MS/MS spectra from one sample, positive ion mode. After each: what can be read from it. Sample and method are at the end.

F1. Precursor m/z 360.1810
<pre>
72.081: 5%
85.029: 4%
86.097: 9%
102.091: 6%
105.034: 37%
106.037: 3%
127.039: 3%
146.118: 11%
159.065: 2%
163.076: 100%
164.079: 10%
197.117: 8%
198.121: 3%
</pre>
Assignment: [M+NH4]+ of C20H22O5; best candidate, uncertain: Di(propylene glycol) dibenzoate, CC(COCC(C)OC(=O)c1ccccc1)OC(=O)c1ccccc1. Observed at 2.2 min.
Chance of each structure for C20H22O5 [M+NH4]+: 60% Di(propylene glycol) dibenzoate, CC(COCC(C)OC(=O)c1ccccc1)OC(=O)c1ccccc1 | 14% 2-(2-benzoyloxypropoxy)propyl benzoate, CC(COC(=O)c1ccccc1)OCC(C)OC(=O)c1ccccc1 | 6% 2-(1-benzoyloxypropan-2-yloxy)propyl benzoate, CC(COC(=O)c1ccccc1)OC(C)COC(=O)c1ccccc1 | 4% 3-(3-benzoyloxypropoxy)propyl benzoate, O=C(OCCCOCCCOC(=O)c1ccccc1)c1ccccc1 | 16% something else
Assigned peaks: m/z 105.034 C7H5O+ | m/z 163.076 C10H11O2+ | m/z 197.117 C11H17O3+

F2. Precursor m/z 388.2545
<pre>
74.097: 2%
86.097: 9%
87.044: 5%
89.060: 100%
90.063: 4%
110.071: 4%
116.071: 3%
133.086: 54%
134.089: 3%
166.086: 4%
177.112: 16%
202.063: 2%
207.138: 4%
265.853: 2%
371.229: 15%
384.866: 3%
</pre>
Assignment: Likely Octaethylene glycol, OCCOCCOCCOCCOCCOCCOCCOCCO (C16H34O9, [M+NH4]+). Observed at 2.3 min.
Chance of each structure for C16H34O9 [M+NH4]+: 89% Octaethylene glycol, OCCOCCOCCOCCOCCOCCOCCOCCO | 11% something else
Assigned peaks: m/z 87.044 C4H7O2+ | m/z 89.060 C4H9O2+ from *CCOCCO | m/z 133.086 C6H13O3+ from *CCOCCOCCO | m/z 177.112 C8H17O4+ from *CCOCCOCCOCCO | m/z 371.229 C16H35O9+

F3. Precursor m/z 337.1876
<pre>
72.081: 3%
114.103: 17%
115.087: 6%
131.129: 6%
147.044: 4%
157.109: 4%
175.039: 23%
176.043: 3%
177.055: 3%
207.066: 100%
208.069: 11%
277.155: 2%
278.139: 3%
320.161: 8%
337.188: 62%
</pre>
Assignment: [M+H]+ of C16H24N4O4; best candidate, uncertain: Sinapoylagmatine, COc1cc(C=CC(=O)NCCCCN=C(N)N)cc(OC)c1O. Likely class: Cinnamic acids and derivatives. Observed at 2.3 min.
Chance of each structure for C16H24N4O4 [M+H]+: 64% Sinapoylagmatine, COc1cc(C=CC(=O)NCCCCN=C(N)N)cc(OC)c1O | 36% something else
Assigned peaks: m/z 114.103 C5H12N3+ | m/z 115.087 C5H11N2O+ | m/z 131.129 C5H15N4+ | m/z 147.044 C9H7O2+ | m/z 175.039 C10H7O3+ | m/z 207.066 C11H11O4+ | m/z 320.161 C16H22N3O4+ | m/z 337.188 precursor

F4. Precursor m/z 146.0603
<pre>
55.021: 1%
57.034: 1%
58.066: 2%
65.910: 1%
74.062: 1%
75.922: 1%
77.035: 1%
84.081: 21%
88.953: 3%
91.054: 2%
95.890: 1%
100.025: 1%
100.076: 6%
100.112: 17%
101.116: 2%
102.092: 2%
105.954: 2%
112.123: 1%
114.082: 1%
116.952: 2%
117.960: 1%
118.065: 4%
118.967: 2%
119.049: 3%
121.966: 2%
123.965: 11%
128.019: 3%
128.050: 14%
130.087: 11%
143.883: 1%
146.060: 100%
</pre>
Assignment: Ion formula probably C9H8NO+. Observed at 2.3 min.

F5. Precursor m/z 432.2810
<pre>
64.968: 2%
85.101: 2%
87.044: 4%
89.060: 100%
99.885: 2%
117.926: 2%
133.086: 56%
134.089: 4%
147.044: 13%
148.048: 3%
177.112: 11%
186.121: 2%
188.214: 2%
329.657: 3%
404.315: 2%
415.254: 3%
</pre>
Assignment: Likely Nonaethylene glycol, OCCOCCOCCOCCOCCOCCOCCOCCOCCO (C18H38O10, [M+NH4]+). Observed at 2.3 min.
Chance of each structure for C18H38O10 [M+NH4]+: 86% Nonaethylene glycol, OCCOCCOCCOCCOCCOCCOCCOCCOCCO | 14% something else
Assigned peaks: m/z 87.044 C4H7O2+ | m/z 89.060 C4H9O2+ from *CCOCCO | m/z 133.086 C6H13O3+ from *CCOCCOCCO | m/z 147.044 C9H7O2+ | m/z 177.112 C8H17O4+ from *CCOCCOCCOCCO

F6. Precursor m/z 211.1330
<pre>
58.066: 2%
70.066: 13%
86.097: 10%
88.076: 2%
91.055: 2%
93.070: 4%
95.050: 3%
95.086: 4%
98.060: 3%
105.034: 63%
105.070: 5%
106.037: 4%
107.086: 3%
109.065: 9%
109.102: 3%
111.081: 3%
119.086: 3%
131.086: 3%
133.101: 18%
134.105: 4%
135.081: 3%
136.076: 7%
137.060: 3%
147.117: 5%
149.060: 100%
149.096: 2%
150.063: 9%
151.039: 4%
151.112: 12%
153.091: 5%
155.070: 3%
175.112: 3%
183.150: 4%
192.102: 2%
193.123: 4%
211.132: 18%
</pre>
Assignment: Neutral losses: C2H4O2 to 151.112. Small ions: 153.091 C9H13O2+, 151.112 C10H15O+, 136.076 C8H10NO+, 133.101 C10H13+, 109.065 C7H9O+, 105.070 C8H9+, 86.097 C5H12N+. Formula: undetermined. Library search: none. Observed at 2.3 min.

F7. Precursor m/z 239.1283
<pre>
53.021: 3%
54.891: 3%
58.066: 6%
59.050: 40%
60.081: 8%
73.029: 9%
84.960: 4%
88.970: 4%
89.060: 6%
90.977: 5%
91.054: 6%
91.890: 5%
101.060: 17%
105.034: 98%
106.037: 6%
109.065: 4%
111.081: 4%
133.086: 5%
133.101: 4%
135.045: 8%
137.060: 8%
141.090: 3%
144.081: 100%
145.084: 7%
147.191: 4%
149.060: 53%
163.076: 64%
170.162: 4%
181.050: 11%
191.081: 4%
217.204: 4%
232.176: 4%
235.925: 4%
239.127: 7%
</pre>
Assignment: Ion formula probably C13H19O4+. Observed at 2.4 min.
Assigned peaks: m/z 59.050 C3H7O+ | m/z 73.029 C3H5O2+ | m/z 89.060 C4H9O2+ | m/z 91.054 C7H7+ | m/z 101.060 C5H9O2+ | m/z 105.034 C7H5O+ | m/z 109.065 C7H9O+ | m/z 111.081 C7H11O+ | m/z 133.086 C6H13O3+ | m/z 135.045 C8H7O2+ | m/z 137.060 C8H9O2+ | m/z 149.060 C9H9O2+ | m/z 163.076 C10H11O2+ | m/z 181.050 C9H9O4+ | m/z 239.127 precursor

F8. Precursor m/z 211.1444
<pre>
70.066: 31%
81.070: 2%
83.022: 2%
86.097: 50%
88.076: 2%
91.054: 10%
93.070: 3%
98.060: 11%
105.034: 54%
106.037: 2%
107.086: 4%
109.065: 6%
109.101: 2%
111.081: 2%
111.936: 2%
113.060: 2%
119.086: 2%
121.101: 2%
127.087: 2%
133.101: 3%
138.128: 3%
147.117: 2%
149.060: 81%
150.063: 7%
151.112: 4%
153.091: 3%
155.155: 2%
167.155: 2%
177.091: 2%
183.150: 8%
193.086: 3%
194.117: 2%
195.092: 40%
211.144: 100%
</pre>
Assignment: The ion is C11H19N2O2+. Likely class: Carboxylic acids and derivatives. Observed at 2.4 min.
Assigned peaks: m/z 70.066 C4H8N+ | m/z 86.097 C5H12N+ | m/z 91.054 C7H7+ | m/z 98.060 C5H8NO+ | m/z 105.034 C7H5O+ | m/z 107.086 C8H11+ | m/z 109.065 C7H9O+ | m/z 151.112 C10H15O+ | m/z 183.150 C10H19N2O+ | m/z 211.144 precursor

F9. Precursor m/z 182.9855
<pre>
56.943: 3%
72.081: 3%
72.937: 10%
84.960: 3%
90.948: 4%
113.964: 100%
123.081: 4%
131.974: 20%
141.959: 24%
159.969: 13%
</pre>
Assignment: Reads as inorganic or metal-containing ion. Observed at 2.5 min.

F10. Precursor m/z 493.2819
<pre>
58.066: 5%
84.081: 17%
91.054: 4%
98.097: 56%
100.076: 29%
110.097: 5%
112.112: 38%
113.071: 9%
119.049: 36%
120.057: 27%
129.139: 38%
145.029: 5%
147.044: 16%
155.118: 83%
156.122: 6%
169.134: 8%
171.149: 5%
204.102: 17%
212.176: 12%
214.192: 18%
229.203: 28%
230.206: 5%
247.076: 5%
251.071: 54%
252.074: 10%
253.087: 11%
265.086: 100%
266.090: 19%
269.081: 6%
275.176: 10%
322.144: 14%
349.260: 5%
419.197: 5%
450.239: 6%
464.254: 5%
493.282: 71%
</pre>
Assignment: [M+H]+ of C28H36N4O4; a weak lead is O=C1C2c3cc(ccc3OC2c2ccc(O)cc2)C2CC(O)=NCCCN1CCCCNCCCN2 or something close to it. Likely class: 2-arylbenzofuran flavonoids. Observed at 2.5 min.
Chance of each structure for C28H36N4O4 [M+H]+: 37% O=C1C2c3cc(ccc3OC2c2ccc(O)cc2)C2CC(O)=NCCCN1CCCCNCCCN2 | 8% O=C1CC2NCCCCNCCCN(CCCN1)C(=O)C1c3cc2ccc3OC1c1ccc(O)cc1 | 8% O=C1CC2NCCCNCCCCN(CCCN1)C(=O)C=Cc1ccc(O)c(c1)Oc1ccc2cc1 | 6% O=C1CC2NCCCNCCCCN(CCCN1)C(=O)C1c3c(cccc32)OC1c1ccc(O)cc1 | 41% something else
Assigned peaks: m/z 58.066 C3H8N+ | m/z 84.081 C5H10N+ | m/z 91.054 C7H7+ | m/z 98.097 C6H12N+ | m/z 100.076 C5H10NO+ | m/z 110.097 C7H12N+ | m/z 112.112 C7H14N+ | m/z 113.071 C5H9N2O+ | m/z 119.049 C8H7O+ | m/z 120.057 C8H8O+• | m/z 129.139 C7H17N2+ | m/z 145.029 C9H5O2+ | m/z 147.044 C9H7O2+ | m/z 155.118 C8H15N2O+ | m/z 169.134 C9H17N2O+ | m/z 171.149 C9H19N2O+ | m/z 204.102 C12H14NO2+ | m/z 212.176 C11H22N3O+ | m/z 214.192 C11H24N3O+ | m/z 229.203 C11H25N4O+ | m/z 247.076 C17H11O2+ | m/z 251.071 C16H11O3+ | m/z 253.087 C16H13O3+ | m/z 265.086 C17H13O3+ | m/z 269.081 C16H13O4+ | m/z 275.176 C16H23N2O2+ | m/z 322.144 C20H20NO3+ | m/z 419.197 C25H27N2O4+ | m/z 450.239 C26H32N3O4+ | m/z 464.254 C27H34N3O4+ | m/z 493.282 precursor

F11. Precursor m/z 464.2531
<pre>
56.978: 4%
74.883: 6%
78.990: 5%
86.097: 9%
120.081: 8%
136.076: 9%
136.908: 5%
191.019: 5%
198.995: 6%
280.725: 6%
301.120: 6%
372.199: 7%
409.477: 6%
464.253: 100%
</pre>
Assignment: Ion formula probably C25H35N3NaO4+. Another ion of the same compound would help confirm this. Observed at 2.5 min.
Assigned peaks: m/z 86.097 C5H12N+ | m/z 120.081 C8H10N+ | m/z 136.076 C8H10NO+ | m/z 191.019 C7H6NNaO4+• | m/z 301.120 C19H18NaO2+ | m/z 464.253 precursor

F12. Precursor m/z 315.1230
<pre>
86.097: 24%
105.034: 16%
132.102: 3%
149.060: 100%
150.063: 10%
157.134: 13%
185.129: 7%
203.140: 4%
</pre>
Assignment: Small ions: 157.134 C8H17N2O+, 86.097 C5H12N+. Formula: undetermined. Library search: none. Observed at 2.5 min.

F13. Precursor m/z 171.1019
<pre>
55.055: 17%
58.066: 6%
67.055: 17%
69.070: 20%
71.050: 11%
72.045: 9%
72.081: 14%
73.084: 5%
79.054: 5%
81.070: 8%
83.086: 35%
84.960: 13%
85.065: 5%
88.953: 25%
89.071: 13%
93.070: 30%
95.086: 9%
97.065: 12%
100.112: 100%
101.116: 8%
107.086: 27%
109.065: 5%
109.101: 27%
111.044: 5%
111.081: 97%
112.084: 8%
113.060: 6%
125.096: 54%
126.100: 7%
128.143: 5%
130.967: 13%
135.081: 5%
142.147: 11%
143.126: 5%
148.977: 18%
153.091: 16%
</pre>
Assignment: C9H15O3+; most likely C9H14O3 as [M+H]+. No structure assigned. Observed at 2.5 min.
Assigned peaks: m/z 55.055 C4H7+ | m/z 67.055 C5H7+ | m/z 69.070 C5H9+ | m/z 71.050 C4H7O+ | m/z 79.054 C6H7+ | m/z 81.070 C6H9+ | m/z 83.086 C6H11+ | m/z 85.065 C5H9O+ | m/z 93.070 C7H9+ | m/z 95.086 C7H11+ | m/z 97.065 C6H9O+ | m/z 107.086 C8H11+ | m/z 109.065 C7H9O+ | m/z 109.101 C8H13+ | m/z 111.044 C6H7O2+ | m/z 111.081 C7H11O+ | m/z 113.060 C6H9O2+ | m/z 125.096 C8H13O+ | m/z 135.081 C9H11O+ | m/z 153.091 C9H13O2+

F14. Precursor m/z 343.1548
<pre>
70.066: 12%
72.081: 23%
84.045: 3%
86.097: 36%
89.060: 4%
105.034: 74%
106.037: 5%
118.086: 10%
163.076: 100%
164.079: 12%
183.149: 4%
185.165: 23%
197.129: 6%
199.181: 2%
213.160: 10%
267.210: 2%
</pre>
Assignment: Small ions: 118.086 C5H12NO2+, 86.097 C5H12N+, 72.081 C4H10N+, 70.066 C4H8N+. Formula: undetermined. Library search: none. Observed at 2.5 min.

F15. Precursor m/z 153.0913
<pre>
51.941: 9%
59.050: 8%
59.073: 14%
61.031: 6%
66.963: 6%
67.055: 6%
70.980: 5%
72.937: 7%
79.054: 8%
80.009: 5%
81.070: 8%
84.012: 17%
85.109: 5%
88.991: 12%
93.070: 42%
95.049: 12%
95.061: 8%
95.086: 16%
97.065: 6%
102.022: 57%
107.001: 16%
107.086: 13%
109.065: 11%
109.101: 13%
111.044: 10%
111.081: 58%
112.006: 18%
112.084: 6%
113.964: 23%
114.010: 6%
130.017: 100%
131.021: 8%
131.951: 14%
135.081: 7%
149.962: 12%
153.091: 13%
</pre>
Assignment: C9H13O2+; most likely C9H12O2 as [M+H]+. No structure assigned. Some main peaks are unassigned, so the spectrum may be mixed. Observed at 2.5 min.

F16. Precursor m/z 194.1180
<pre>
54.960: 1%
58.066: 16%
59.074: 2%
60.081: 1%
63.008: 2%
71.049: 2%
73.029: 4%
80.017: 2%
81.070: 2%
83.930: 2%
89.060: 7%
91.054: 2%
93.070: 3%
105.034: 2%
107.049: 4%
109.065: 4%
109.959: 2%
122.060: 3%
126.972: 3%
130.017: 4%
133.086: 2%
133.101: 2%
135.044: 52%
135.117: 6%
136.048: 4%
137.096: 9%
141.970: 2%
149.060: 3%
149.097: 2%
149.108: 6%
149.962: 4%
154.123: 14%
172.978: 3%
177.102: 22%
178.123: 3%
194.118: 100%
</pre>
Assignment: C11H16NO2+; most likely C11H15NO2 as [M+H]+. No structure assigned. Observed at 2.6 min.
Assigned peaks: m/z 58.066 C3H8N+ | m/z 73.029 C3H5O2+ | m/z 81.070 C6H9+ | m/z 93.070 C7H9+ | m/z 105.034 C7H5O+ | m/z 107.049 C7H7O+ | m/z 109.065 C7H9O+ | m/z 122.060 C7H8NO+ | m/z 133.101 C10H13+ | m/z 135.044 C8H7O2+ | m/z 135.117 C10H15+ | m/z 137.096 C9H13O+ | m/z 149.060 C9H9O2+ | m/z 194.118 precursor

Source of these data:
Organism: Mus musculus
Instrument: Q Exactive
Study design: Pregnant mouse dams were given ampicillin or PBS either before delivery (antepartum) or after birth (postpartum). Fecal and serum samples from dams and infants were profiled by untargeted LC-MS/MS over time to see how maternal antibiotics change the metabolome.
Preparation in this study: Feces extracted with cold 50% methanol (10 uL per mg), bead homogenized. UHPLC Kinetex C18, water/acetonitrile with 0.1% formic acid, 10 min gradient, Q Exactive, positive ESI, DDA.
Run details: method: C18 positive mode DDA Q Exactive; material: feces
Title: Maternal Infant Mouse Antibiotics
MassIVE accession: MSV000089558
